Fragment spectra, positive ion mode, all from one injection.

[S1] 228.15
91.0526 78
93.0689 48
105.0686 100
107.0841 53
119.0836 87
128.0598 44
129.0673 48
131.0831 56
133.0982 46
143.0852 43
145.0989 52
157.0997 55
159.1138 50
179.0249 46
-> Not annotated. Elutes at 534 s.

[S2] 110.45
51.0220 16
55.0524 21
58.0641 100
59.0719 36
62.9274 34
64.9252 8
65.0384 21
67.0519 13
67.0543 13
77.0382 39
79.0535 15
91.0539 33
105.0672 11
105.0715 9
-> Unassigned. Elutes at 535 s.

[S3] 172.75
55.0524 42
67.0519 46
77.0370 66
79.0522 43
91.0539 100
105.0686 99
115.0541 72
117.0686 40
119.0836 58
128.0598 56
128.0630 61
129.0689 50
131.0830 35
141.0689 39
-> No annotation. Elutes at 535 s.

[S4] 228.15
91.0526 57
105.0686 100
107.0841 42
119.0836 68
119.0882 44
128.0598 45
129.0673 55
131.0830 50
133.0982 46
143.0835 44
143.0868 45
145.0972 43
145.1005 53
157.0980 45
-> Unassigned. Elutes at 535 s.

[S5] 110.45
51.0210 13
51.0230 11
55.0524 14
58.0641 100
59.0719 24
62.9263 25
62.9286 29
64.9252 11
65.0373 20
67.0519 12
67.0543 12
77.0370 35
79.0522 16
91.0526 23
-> Not annotated. Elutes at 535 s.

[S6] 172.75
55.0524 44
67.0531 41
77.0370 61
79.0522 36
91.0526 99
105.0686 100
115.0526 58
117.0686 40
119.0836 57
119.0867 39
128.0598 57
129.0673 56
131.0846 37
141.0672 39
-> No annotation. Elutes at 536 s.

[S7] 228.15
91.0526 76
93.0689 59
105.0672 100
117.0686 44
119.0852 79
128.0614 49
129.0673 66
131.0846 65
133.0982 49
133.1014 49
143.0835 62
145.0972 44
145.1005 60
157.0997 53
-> Low-mass fragments fit 133.1014 C10H13+, 119.0852 C9H11+. Elutes at 536 s.

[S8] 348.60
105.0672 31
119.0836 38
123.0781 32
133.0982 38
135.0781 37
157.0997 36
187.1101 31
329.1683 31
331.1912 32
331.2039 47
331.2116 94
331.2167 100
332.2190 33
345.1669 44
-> Unassigned. Elutes at 536 s.

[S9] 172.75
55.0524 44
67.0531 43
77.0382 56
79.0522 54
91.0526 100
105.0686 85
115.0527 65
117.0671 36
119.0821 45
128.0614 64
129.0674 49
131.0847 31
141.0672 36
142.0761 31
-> No confident match or formula. Elutes at 536 s.

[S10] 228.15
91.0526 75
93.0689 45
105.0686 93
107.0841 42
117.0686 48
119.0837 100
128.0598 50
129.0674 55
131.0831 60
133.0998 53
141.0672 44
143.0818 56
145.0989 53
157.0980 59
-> Not annotated. Elutes at 536 s.

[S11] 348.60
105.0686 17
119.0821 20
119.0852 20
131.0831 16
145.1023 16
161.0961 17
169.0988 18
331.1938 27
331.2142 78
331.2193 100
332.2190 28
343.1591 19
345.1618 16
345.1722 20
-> Low-mass fragments fit 119.0852 C9H11+. Elutes at 537 s.

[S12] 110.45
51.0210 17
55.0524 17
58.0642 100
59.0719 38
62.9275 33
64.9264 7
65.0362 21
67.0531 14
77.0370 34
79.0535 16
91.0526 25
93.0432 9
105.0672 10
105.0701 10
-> Unassigned. Elutes at 537 s.

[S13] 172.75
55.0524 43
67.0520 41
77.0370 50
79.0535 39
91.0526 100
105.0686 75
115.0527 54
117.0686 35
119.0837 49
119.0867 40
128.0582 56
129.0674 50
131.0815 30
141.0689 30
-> No confident match or formula. Elutes at 537 s.

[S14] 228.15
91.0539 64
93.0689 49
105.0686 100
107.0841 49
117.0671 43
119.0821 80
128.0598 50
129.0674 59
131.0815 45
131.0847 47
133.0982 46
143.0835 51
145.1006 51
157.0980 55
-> Low-mass fragments fit 91.0539 C7H7+. Elutes at 537 s.

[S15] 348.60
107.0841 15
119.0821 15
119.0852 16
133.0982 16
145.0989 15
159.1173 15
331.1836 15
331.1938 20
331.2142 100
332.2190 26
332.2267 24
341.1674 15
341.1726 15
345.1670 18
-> Low-mass fragments fit 119.0852 C9H11+. Elutes at 537 s.

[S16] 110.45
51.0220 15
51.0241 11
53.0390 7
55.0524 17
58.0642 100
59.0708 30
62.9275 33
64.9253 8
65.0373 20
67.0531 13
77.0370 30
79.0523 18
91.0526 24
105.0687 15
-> Unknown. Elutes at 538 s.

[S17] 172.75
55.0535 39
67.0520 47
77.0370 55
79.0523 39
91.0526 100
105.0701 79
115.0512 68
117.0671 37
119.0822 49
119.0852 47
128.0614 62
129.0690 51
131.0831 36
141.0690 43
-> Not annotated. Elutes at 538 s.

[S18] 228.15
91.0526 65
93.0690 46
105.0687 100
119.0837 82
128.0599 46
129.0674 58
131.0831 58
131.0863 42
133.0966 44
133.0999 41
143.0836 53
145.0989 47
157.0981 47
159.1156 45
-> Not annotated. Elutes at 538 s.

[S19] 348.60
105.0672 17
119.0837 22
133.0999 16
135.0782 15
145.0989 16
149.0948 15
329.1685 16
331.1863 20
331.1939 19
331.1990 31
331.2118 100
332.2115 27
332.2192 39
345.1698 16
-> Unknown. Elutes at 538 s.

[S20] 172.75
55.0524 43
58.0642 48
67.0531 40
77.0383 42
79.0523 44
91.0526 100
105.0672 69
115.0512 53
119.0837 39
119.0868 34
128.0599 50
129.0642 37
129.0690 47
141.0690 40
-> Not annotated. Elutes at 538 s.

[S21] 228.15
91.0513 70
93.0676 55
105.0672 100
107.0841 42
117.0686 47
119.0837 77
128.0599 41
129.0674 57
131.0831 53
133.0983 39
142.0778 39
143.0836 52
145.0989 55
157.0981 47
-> No confident match or formula. Elutes at 538 s.

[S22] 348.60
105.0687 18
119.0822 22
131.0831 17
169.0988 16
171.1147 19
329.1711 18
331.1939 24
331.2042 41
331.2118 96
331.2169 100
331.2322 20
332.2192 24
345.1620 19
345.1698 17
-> Not annotated. Elutes at 539 s.

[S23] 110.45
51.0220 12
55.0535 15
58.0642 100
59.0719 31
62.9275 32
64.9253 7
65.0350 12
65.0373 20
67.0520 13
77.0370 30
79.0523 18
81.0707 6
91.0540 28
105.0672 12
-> Not annotated. Elutes at 539 s.

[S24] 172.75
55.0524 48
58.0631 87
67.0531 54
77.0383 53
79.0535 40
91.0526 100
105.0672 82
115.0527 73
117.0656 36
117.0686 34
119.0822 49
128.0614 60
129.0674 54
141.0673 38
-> No annotation. Elutes at 539 s.

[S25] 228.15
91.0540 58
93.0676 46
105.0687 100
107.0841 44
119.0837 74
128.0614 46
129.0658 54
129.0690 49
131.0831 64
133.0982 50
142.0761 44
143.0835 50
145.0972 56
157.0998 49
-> Low-mass fragments fit 91.0540 C7H7+. Elutes at 539 s.

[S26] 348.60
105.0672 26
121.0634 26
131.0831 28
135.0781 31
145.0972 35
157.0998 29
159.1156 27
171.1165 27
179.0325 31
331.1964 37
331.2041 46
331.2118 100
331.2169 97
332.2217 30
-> Low-mass fragments fit 145.0972 C6H13N2O2+. Elutes at 539 s.

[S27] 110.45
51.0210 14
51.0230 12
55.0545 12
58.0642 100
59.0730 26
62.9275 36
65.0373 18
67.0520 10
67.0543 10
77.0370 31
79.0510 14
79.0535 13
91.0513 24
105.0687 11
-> Not annotated. Elutes at 540 s.

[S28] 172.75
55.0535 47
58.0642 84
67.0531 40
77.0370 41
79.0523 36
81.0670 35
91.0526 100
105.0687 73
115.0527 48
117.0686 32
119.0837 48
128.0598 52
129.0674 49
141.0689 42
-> Unassigned. Elutes at 540 s.

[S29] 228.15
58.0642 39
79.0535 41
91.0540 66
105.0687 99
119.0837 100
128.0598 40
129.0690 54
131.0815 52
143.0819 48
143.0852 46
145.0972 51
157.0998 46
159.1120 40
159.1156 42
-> Low-mass fragments fit 143.0852 C11H11+, 91.0540 C7H7+. Elutes at 540 s.

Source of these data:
Species named by the depositors: Water
Sample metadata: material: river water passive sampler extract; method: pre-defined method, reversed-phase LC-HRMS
